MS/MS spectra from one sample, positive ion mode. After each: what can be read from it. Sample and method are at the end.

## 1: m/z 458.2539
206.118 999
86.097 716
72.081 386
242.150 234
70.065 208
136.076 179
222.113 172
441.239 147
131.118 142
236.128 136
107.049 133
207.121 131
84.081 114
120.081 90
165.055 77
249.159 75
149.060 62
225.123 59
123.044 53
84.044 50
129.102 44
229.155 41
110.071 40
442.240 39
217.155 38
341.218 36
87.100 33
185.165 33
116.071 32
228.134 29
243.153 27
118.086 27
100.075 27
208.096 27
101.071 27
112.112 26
Low-mass fragments fit 136.076 C8H10NO+, 131.118 C6H15N2O+, 123.044 C7H7O2+, 120.081 C8H10N+, 107.049 C7H7O+, 86.097 C5H12N+, 84.081 C5H10N+, 72.081 C4H10N+, 70.065 C4H8N+. Elutes at 2.2 min.

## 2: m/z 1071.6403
70.065 999 C4H8N+
86.097 397 C5H12N+
226.119 274 C10H16N3O3+
169.097 261 C8H13N2O2+
309.155 215
141.102 210 C7H13N2O+
129.102 207 C6H13N2O+
211.144 120 C11H19N2O2+
183.148 109 C10H19N2O+
147.112 99 C6H15N2O2+
72.081 83 C4H10N+
130.087 83 C6H12NO2+
327.170 71 C19H23N2O3+
224.103 69 C10H14N3O3+
130.051 66
138.055 66 C7H8NO2+
98.060 66 C5H8NO+
838.422 66
91.926 64
944.417 63
781.603 61
876.738 61
173.092 60 C7H13N2O3+
521.886 57
74.060 56 C3H8NO+
288.734 56
60.069 43
Ion formula probably C48H87N12O15+. Elutes at 2.2 min.
Candidates for C48H86N12O15 [M+H]+, with the chance of each: Sodefrin acetate, CCC(C)C(NC(=O)C(N)CO)C(=O)N1CCCC1C(=O)NC(CO)C(=O)NC(CCCCN)C(=O)NC(CC(=O)O)C(=O)NC(C)C(=O)NC(CC(C)C)C(=O)NC(CC(C)C)C(=O)NC(CCCCN)C(=O)O 0.22; not listed 0.78

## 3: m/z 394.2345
136.076 999 C8H10NO+
86.097 431 C5H12N+
249.160 336 C14H21N2O2+
72.081 256 C4H10N+
235.144 207 C13H19N2O2+
120.081 133 C8H10N+
114.091 111 C6H12NO+
277.154 100 C15H21N2O3+
231.170 84 C11H23N2O3+
128.107 84 C7H14NO+
273.181 84 C13H25N2O4+
137.079 80
70.065 72 C4H8N+
263.139 58 C14H19N2O3+
250.163 57
84.081 54 C5H10N+
236.147 34
129.102 31
118.086 27
87.100 27
116.071 26
84.044 24
132.102 24
102.055 23
110.071 21
274.185 21
249.124 21
130.086 21
Ion C20H32N3O5+, likely [M+H]+ of C20H31N3O5; structure open. Elutes at 2.3 min.
Candidates for C20H31N3O5 [M+H]+, with the chance of each: Tyr-Val-Leu, CC(C)CC(NC(=O)C(NC(=O)C(N)Cc1ccc(O)cc1)C(C)C)C(=O)O 0.07; Val-Tyr-Ile, CCC(C)C(NC(=O)C(Cc1ccc(O)cc1)NC(=O)C(N)C(C)C)C(=O)O 0.03; not listed 0.90

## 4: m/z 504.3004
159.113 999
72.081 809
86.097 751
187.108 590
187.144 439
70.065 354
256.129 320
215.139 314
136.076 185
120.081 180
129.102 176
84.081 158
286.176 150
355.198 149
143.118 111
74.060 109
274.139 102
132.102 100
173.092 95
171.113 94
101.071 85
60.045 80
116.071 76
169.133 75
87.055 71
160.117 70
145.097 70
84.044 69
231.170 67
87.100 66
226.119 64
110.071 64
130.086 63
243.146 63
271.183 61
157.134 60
Ion formula probably C21H46NO12+. The call may need more than this one scan. Elutes at 2.3 min.

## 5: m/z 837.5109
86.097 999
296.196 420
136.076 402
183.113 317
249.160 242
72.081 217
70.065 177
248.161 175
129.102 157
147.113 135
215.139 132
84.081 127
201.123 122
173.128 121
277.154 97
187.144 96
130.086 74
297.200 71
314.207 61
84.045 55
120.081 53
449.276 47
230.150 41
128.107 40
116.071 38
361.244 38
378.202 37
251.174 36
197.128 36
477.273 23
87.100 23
Low-mass fragments fit 147.113 C6H15N2O2+, 136.076 C8H10NO+, 129.102 C6H13N2O+, 120.081 C8H10N+, 86.097 C5H12N+, 84.081 C5H10N+, 84.045 C4H6NO+, 72.081 C4H10N+, 70.065 C4H8N+. Elutes at 2.3 min.

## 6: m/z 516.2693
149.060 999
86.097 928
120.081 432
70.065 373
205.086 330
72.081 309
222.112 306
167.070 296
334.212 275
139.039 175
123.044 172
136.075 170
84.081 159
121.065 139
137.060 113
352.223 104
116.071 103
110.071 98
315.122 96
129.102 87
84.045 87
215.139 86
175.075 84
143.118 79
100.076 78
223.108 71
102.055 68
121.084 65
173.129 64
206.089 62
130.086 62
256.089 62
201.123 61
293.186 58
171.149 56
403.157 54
Low-mass fragments fit 171.149 C9H19N2O+, 143.118 C7H15N2O+, 139.039 C7H7O3+, 130.086 C6H12NO2+, 129.102 C6H13N2O+, 120.081 C8H10N+, 116.071 C5H10NO2+, 110.071 C5H8N3+, 102.055 C4H8NO2+, 86.097 C5H12N+, 84.081 C5H10N+, 84.045 C4H6NO+, 72.081 C4H10N+, 70.065 C4H8N+. Ranked ion formulas (unconfirmed): C27H38N3O7+ 0.10. Elutes at 2.5 min.

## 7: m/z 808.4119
70.065 999 C4H8N+
187.144 490 C9H19N2O2+
213.087 486 C9H13N2O4+
481.193 470
86.097 445 C5H12N+
215.139 378 C10H19N2O3+
185.092 279 C8H13N2O3+
300.118 212 C12H18N3O6+
182.081 144 C9H12NO3+
72.081 111 C4H10N+
482.196 103
136.076 98 C8H10NO+
463.181 97
269.113 91 C12H17N2O5+
203.066 78 C7H11N2O5+
120.081 76 C8H10N+
101.071 61 C4H9N2O+
84.044 42 C4H6NO+
110.071 41 C5H8N3+
188.147 39
141.102 38
214.089 38
175.072 36
251.103 36
74.060 36
84.081 36
116.071 36
129.102 33
167.081 29
Ion C37H58N7O13+, likely [M+H]+ of C37H57N7O13; structure open. Elutes at 2.6 min.

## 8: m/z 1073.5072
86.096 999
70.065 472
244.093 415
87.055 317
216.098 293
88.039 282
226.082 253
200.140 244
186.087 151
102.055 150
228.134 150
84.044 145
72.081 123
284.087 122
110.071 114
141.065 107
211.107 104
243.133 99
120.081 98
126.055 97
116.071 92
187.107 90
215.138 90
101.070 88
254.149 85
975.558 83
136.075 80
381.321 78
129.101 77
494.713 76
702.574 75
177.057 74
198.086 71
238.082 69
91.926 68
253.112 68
Low-mass fragments fit 141.065 C6H9N2O2+, 126.055 C6H8NO2+, 120.081 C8H10N+, 116.071 C5H10NO2+, 110.071 C5H8N3+, 102.055 C4H8NO2+, 101.070 C4H9N2O+, 88.039 C3H6NO2+, 87.055 C3H7N2O+, 86.096 C5H12N+, 84.044 C4H6NO+, 72.081 C4H10N+, 70.065 C4H8N+. Elutes at 2.6 min.

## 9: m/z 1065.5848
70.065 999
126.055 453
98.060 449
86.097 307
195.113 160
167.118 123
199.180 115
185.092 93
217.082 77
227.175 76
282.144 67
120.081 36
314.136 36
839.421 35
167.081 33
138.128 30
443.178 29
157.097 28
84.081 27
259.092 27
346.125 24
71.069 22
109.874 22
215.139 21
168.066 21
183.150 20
Low-mass fragments fit 167.118 C9H15N2O+, 126.055 C6H8NO2+, 98.060 C5H8NO+, 86.097 C5H12N+, 70.065 C4H8N+. Elutes at 2.6 min.

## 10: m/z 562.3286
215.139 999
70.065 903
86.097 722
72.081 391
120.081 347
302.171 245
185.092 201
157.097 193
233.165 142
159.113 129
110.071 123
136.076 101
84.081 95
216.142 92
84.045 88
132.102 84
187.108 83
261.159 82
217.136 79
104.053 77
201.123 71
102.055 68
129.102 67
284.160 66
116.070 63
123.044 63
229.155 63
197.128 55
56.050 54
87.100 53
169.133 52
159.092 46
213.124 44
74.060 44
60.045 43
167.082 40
Low-mass fragments fit 157.097 C7H13N2O2+, 120.081 C8H10N+, 116.070 C5H10NO2+, 102.055 C4H8NO2+, 86.097 C5H12N+, 84.081 C5H10N+, 84.045 C4H6NO+, 72.081 C4H10N+, 70.065 C4H8N+, 56.050 C3H6N+. Elutes at 2.6 min.

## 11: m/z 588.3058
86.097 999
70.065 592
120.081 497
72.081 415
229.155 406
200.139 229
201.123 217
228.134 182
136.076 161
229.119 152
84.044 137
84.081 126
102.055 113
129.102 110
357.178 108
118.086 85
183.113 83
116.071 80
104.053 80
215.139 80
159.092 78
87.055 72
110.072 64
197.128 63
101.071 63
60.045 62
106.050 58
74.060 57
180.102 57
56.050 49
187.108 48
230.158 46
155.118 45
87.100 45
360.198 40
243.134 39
Low-mass fragments fit 159.092 C10H11N2+, 136.076 C8H10NO+, 129.102 C6H13N2O+, 120.081 C8H10N+, 118.086 C5H12NO2+, 116.071 C5H10NO2+, 106.050 C3H8NO3+, 102.055 C4H8NO2+, 101.071 C4H9N2O+, 87.055 C3H7N2O+, 86.097 C5H12N+, 84.081 C5H10N+, 84.044 C4H6NO+, 74.060 C3H8NO+, 72.081 C4H10N+, 70.065 C4H8N+, 60.045 C2H6NO+. Elutes at 2.6 min.

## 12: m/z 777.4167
120.081 999 C8H10N+
86.097 803 C5H12N+
191.118 659 C11H15N2O+
219.113 565 C12H15N2O2+
70.065 454 C4H8N+
72.081 423 C4H10N+
201.087 369 C8H13N2O4+
101.071 300 C4H9N2O+
84.045 257 C4H6NO+
290.150 256 C15H20N3O3+
173.092 231 C7H13N2O3+
258.108 224 C10H16N3O5+
118.086 204 C5H12NO2+
240.098 198
329.145 194
136.076 177 C8H10NO+
102.055 175 C4H8NO2+
129.066 150 C5H9N2O2+
214.155 116 C10H20N3O2+
419.191 115
341.218 109
197.128 108 C10H17N2O2+
116.071 102 C5H10NO2+
155.082 100 C7H11N2O2+
110.071 98 C5H8N3+
84.081 95 C5H10N+
129.102 91 C6H13N2O+
242.149 90 C11H20N3O3+
259.180 84 C16H23N2O+
159.092 53 C10H11N2+
330.146 52
130.086 52 C6H12NO2+
196.145 51 C10H18N3O+
311.136 50
126.055 50 C6H8NO2+
104.053 50
Ion C36H57N8O11+, likely [M+H]+ of C36H56N8O11; structure open. Elutes at 2.7 min.

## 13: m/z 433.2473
70.065 999 C4H8N+
229.155 757 C11H21N2O3+
86.097 660 C5H12N+
120.081 555 C8H10N+
72.081 277 C4H10N+
84.081 188 C5H10N+
116.070 171 C5H10NO2+
230.159 131
104.053 115
177.103 108 C10H13N2O+
180.102 99 C10H14NO2+
143.118 91 C7H15N2O+
88.040 87 C3H6NO2+
110.072 80 C5H8N3+
136.076 79 C8H10NO+
132.102 73 C6H14NO2+
129.102 66 C6H13N2O+
84.045 64 C4H6NO+
159.092 60 C10H11N2+
81.070 59 C6H9+
130.086 54 C6H12NO2+
171.115 49
56.050 49 C3H6N+
109.101 48 C8H13+
74.060 48 C3H8NO+
173.129 44 C8H17N2O2+
87.100 42
121.101 42 C9H13+
69.070 42 C5H9+
263.139 42 C14H19N2O3+
183.150 40 C10H19N2O+
121.084 40
130.065 39
60.045 38
137.096 38
107.085 38
Ion formula probably C22H33N4O5+. Elutes at 2.7 min.

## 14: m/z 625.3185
86.097 999 C5H12N+
70.065 771 C4H8N+
344.173 693
343.165 562 C19H23N2O4+
72.081 548 C4H10N+
120.081 495 C8H10N+
136.076 259 C8H10NO+
84.081 196 C5H10N+
625.327 190
104.053 164
129.102 152 C6H13N2O+
110.071 151
247.143 145 C14H19N2O2+
84.044 139 C4H6NO+
215.140 137 C10H19N2O3+
345.176 134
180.103 133 C10H14NO2+
219.149 130 C13H19N2O+
74.060 129 C3H8NO+
116.071 115 C5H10NO2+
212.103 101
101.071 99 C4H9N2O+
56.050 95 C3H6N+
155.082 88 C7H11N2O2+
169.134 86 C9H17N2O+
130.086 85 C6H12NO2+
187.108 82 C8H15N2O3+
187.144 81 C9H19N2O2+
173.129 80 C8H17N2O2+
205.047 78
137.060 77 C8H9O2+
147.113 73 C6H15N2O2+
159.092 71 C10H11N2+
102.055 70 C4H8NO2+
229.155 62 C11H21N2O3+
55.055 62 C4H7+
Ion formula probably C27H49N2O14+. Another ion of the same compound would help confirm this. Elutes at 2.8 min.

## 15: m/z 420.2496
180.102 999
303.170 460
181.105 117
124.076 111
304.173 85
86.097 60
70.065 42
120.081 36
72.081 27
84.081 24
Ranked ion formulas (unconfirmed): C22H34N3O5+ 0.53. If right, neutral C22H33N3O5, [M+H]+. Assuming C22H34N3O5+: assigned ions: 303.170 C17H23N2O3+, 180.102 C10H14NO2+, 124.076 C7H10NO+, 86.097 C5H12N+, 70.065 C4H8N+. Elutes at 2.8 min.

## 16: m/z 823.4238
86.097 999 C5H12N+
70.065 647 C4H8N+
120.081 563 C8H10N+
183.113 364 C9H15N2O2+
72.081 255 C4H10N+
201.123 217 C9H17N2O3+
159.076 216 C6H11N2O3+
254.151 198 C12H20N3O3+
102.055 177 C4H8NO2+
169.098 175 C8H13N2O2+
136.076 158 C8H10NO+
201.088 152
288.116 141
259.108 140 C14H15N2O3+
84.044 137 C4H6NO+
249.123 128 C13H17N2O3+
219.134 124
180.101 121 C10H14NO2+
84.081 120 C5H10N+
173.129 118 C8H17N2O2+
132.102 114 C6H14NO2+
131.082 109 C5H11N2O2+
205.098 97 C11H13N2O2+
60.045 86 C2H6NO+
129.102 83 C6H13N2O+
231.113 79 C13H15N2O2+
104.053 51
117.066 50 C4H9N2O2+
116.071 50 C5H10NO2+
110.071 46 C5H8N3+
423.223 45
173.092 43 C7H13N2O3+
145.061 43 C5H9N2O3+
213.124 42 C10H17N2O3+
277.117 42
270.108 41 C11H16N3O5+
Ion formula probably C37H59N8O13+. Elutes at 2.8 min.

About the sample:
Organism or sample type: Mus musculus
MS platform: Q Exactive
Study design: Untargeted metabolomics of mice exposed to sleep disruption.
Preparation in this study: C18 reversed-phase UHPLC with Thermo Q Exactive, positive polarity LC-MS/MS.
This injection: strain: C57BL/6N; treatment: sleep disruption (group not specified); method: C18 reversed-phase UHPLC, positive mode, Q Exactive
Title: ONR MouseStudy
MassIVE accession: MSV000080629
